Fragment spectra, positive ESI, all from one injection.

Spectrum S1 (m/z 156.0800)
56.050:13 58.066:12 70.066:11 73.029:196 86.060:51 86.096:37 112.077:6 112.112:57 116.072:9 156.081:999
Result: Tentative composition C11H10N+. This ion alone may not settle the call. tR 6.7 min.

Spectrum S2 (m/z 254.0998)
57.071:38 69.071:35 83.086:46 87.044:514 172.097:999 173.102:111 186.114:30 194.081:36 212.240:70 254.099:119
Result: [M+Na]+ of C10H17NO5; best candidate, uncertain: 2-[acetyl(2-acetyloxyethyl)amino]ethyl acetate, CC(=O)OCCN(CCOC(C)=O)C(C)=O. Likely class: Carboxylic acids and derivatives. Confidence 0.64. tR 6.7 min.
Candidates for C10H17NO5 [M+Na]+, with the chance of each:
- 2-[acetyl(2-acetyloxyethyl)amino]ethyl acetate, CC(=O)OCCN(CCOC(C)=O)C(C)=O 0.64
- not listed 0.36
Annotated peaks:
- 83.086 C6H11+
- 87.044 C4H7O2+
- 172.097 C8H14NO3+
- 254.099 precursor

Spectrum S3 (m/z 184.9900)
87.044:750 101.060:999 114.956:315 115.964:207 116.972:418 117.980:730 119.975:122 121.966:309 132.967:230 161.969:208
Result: Reads as inorganic or metal-containing ion. Confidence 0.80. tR 6.9 min.

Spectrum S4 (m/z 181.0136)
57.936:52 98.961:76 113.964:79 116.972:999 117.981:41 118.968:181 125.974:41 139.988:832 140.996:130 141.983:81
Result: Reads as inorganic or metal-containing ion. Confidence 0.80. tR 6.5 min.

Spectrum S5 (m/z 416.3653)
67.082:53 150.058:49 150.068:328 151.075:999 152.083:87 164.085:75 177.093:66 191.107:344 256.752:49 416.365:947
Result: Tentative formulas, best first: C24H51NO2P+ (57% of fragment height). tR 6.5 min.

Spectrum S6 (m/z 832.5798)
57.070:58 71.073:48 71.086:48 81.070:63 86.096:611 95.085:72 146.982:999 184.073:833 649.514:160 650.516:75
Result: Tentative composition C46H84NNaO8P+. Likely class: Glycerophospholipids. Confidence 0.81. tR 6.8 min.
Annotated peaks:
- 57.070 C4H9+
- 71.086 C5H11+
- 81.070 C6H9+
- 86.096 C5H12N+
- 95.085 C7H11+
- 146.982 C2H5NaO4P+

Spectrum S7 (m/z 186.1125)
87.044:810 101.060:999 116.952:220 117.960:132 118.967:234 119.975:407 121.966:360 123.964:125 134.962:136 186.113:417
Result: Composition C9H16NO3+; not identified further. A better scan would help confirm this. Confidence 0.97. tR 6.8 min.
Annotated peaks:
- 87.044 C4H7O2+
- 101.060 C5H9O2+
- 186.113 precursor

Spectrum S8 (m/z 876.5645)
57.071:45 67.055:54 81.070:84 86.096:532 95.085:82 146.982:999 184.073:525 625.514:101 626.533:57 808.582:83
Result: Fragments with one fitting formula: 95.085 C7H11+, 86.096 C5H12N+, 81.070 C6H9+, 67.055 C5H7+. tR 7.2 min.

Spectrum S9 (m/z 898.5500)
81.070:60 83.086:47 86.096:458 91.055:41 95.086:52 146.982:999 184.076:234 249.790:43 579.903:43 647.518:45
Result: Fragments with one fitting formula: 95.086 C7H11+, 86.096 C5H12N+, 81.070 C6H9+. tR 6.5 min.

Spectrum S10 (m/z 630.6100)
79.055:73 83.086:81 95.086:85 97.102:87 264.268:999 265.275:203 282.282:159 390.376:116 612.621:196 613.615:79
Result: Fragments with one fitting formula: 97.102 C7H13+, 95.086 C7H11+, 83.086 C6H11+, 79.055 C6H7+. tR 6.5 min.

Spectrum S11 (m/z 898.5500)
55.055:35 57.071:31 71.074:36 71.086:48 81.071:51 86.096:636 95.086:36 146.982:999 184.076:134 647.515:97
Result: Fragments with one fitting formula: 86.096 C5H12N+, 81.071 C6H9+. tR 7.0 min.

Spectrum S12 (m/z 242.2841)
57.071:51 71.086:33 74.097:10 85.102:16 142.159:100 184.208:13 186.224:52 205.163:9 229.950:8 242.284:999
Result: Likely Tetrabutylammonium, CCCC[N+](CCCC)(CCCC)CCCC (C16H36N, [M]+). Likely class: Organonitrogen compounds. A better scan would help confirm this. Confidence 0.88. tR 6.6 min.
Candidates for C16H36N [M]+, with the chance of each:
- Tetrabutylammonium, CCCC[N+](CCCC)(CCCC)CCCC 0.88
- not listed 0.12
Annotated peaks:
- 57.071 C4H9+ from *CCCC
- 71.086 C5H11+
- 74.097 C4H12N+
- 85.102 C6H13+
- 142.159 C9H20N+
- 242.284 precursor

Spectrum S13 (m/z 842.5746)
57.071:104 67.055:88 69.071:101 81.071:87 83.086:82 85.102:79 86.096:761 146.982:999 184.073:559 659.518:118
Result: Fragments with one fitting formula: 86.096 C5H12N+, 85.102 C6H13+, 83.086 C6H11+, 81.071 C6H9+, 69.071 C5H9+, 67.055 C5H7+, 57.071 C4H9+. tR 6.8 min.

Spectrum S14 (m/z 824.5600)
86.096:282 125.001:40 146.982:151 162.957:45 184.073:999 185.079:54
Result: Tentative composition C44H84KNO8P+. This ion alone may not settle the call. Confidence 0.51. tR 7.0 min.
Annotated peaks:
- 86.096 C5H12N+

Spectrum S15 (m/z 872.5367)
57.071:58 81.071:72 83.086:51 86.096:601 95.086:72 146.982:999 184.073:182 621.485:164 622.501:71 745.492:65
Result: Fragments with one fitting formula: 95.086 C7H11+, 86.096 C5H12N+, 83.086 C6H11+, 81.071 C6H9+, 57.071 C4H9+. tR 6.5 min.

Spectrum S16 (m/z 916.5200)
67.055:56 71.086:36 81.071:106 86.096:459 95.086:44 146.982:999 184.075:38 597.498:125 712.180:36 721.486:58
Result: Fragments with one fitting formula: 86.096 C5H12N+, 81.071 C6H9+, 67.055 C5H7+. tR 6.8 min.

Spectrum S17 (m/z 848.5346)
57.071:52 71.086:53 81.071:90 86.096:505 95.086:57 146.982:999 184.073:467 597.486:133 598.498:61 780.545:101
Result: Fragments with one fitting formula: 95.086 C7H11+, 86.096 C5H12N+, 81.071 C6H9+, 71.086 C5H11+, 57.071 C4H9+. tR 6.5 min.

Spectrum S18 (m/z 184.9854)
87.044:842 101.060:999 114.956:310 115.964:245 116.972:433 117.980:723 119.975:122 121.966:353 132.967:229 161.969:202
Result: Reads as inorganic or metal-containing ion. Confidence 0.80. tR 7.1 min.

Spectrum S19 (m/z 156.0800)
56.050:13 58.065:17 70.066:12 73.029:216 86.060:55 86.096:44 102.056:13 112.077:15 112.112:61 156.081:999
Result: Fragments with one fitting formula: 56.050 C3H6N+. tR 7.2 min.

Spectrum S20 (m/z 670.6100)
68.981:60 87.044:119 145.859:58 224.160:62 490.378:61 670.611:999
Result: Composition C42H81NNaO3+; not identified further. This ion alone may not settle the call. tR 6.5 min.

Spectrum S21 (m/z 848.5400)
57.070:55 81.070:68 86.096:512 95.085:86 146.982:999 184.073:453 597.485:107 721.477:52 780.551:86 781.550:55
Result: Tentative composition C45H80NNaO10P+. This ion alone may not settle the call. Confidence 0.84. tR 6.8 min.
Annotated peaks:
- 57.070 C4H9+
- 81.070 C6H9+
- 86.096 C5H12N+
- 95.085 C7H11+
- 146.982 C2H5NaO4P+

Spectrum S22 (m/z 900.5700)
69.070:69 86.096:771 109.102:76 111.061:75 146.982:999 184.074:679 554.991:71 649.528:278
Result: Tentative composition C49H84NNaO10P+. This ion alone may not settle the call. Confidence 0.76. tR 6.5 min.
Annotated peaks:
- 69.070 C5H9+
- 86.096 C5H12N+
- 109.102 C8H13+
- 146.982 C2H5NaO4P+

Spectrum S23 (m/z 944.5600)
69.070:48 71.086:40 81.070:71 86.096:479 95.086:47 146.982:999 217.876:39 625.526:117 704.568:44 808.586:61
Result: Fragments with one fitting formula: 86.096 C5H12N+, 81.070 C6H9+. tR 6.8 min.

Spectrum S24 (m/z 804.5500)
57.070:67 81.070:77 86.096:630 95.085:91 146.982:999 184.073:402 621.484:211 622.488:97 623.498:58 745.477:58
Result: Likely formula C44H80NO8P ([M+Na]+, ion C44H80NNaO8P+). Likely class: Glycerophospholipids. Confidence 0.75. tR 6.7 min.
Annotated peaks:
- 57.070 C4H9+
- 81.070 C6H9+
- 86.096 C5H12N+
- 95.085 C7H11+
- 146.982 C2H5NaO4P+
- 745.477 C41H71NaO8P+

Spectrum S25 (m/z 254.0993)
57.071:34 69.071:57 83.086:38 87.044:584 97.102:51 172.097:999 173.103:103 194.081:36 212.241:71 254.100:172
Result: [M+Na]+ of C10H17NO5; best candidate, uncertain: 2-[acetyl(2-acetyloxyethyl)amino]ethyl acetate, CC(=O)OCCN(CCOC(C)=O)C(C)=O. Likely class: Carboxylic acids and derivatives. Confidence 0.63. tR 7.1 min.
Candidates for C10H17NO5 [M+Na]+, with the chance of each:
- 2-[acetyl(2-acetyloxyethyl)amino]ethyl acetate, CC(=O)OCCN(CCOC(C)=O)C(C)=O 0.63
- not listed 0.37
Annotated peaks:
- 69.071 C5H9+
- 87.044 C4H7O2+
- 97.102 C7H13+
- 172.097 C8H14NO3+
- 254.100 precursor

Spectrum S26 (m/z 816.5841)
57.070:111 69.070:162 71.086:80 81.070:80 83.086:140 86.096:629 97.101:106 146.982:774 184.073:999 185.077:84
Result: Fragments with one fitting formula: 97.101 C7H13+, 86.096 C5H12N+, 83.086 C6H11+, 81.070 C6H9+, 71.086 C5H11+, 69.070 C5H9+, 57.070 C4H9+. tR 6.8 min.

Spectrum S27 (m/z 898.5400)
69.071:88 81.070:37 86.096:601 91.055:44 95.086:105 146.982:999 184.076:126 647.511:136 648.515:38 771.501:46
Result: Fragments with one fitting formula: 95.086 C7H11+, 86.096 C5H12N+, 69.071 C5H9+. tR 6.9 min.

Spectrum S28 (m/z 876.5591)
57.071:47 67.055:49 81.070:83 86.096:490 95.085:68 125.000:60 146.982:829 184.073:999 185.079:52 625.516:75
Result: Fragments with one fitting formula: 95.085 C7H11+, 86.096 C5H12N+, 81.070 C6H9+. tR 6.8 min.

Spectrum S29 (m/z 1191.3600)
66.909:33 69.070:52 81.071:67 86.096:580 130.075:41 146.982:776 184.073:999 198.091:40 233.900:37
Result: Fragments with one fitting formula: 86.096 C5H12N+, 81.071 C6H9+, 69.070 C5H9+. tR 6.5 min.

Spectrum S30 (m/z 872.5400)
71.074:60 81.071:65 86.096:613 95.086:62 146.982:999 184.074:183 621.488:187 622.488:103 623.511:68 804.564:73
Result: Tentative composition C47H80NNaO10P+. This ion alone may not settle the call. Confidence 0.55. tR 7.0 min.
Annotated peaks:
- 81.071 C6H9+
- 86.096 C5H12N+
- 95.086 C7H11+
- 146.982 C2H5NaO4P+

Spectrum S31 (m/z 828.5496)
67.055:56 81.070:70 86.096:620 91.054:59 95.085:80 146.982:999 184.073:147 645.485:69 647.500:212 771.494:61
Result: Likely formula C46H80NO8P ([M+Na]+, ion C46H80NNaO8P+). Likely class: Glycerophospholipids. Confidence 0.82. tR 6.8 min.
Annotated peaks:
- 67.055 C5H7+
- 81.070 C6H9+
- 86.096 C5H12N+
- 91.054 C7H7+
- 95.085 C7H11+
- 146.982 C2H5NaO4P+
- 771.494 C43H73NaO8P+

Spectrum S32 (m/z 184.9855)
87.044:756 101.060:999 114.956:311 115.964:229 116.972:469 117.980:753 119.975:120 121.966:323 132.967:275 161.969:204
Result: Reads as inorganic or metal-containing ion. Confidence 0.80. tR 6.7 min.

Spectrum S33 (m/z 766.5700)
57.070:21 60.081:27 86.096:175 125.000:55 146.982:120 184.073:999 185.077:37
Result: Tentative composition C44H81NO7P+. Likely class: Glycerophospholipids. Confidence 0.79. tR 6.9 min.
Annotated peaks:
- 86.096 C5H12N+
- 125.000 C2H6O4P+
- 184.073 C5H15NO4P+

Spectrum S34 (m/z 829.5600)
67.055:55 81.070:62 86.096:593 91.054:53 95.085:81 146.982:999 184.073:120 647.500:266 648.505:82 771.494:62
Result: Probably PC 38:6, C46H80NO8P, as [M+Na]+. What was isolated is the M+1 isotope of that ion. Confidence 0.71. tR 7.1 min.

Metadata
Organism: Homo sapiens
Instrument: Q Exactive
Preparation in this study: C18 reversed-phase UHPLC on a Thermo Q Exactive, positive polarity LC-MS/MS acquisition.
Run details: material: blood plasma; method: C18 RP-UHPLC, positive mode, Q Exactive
Data set: ONR HumanStudy
MassIVE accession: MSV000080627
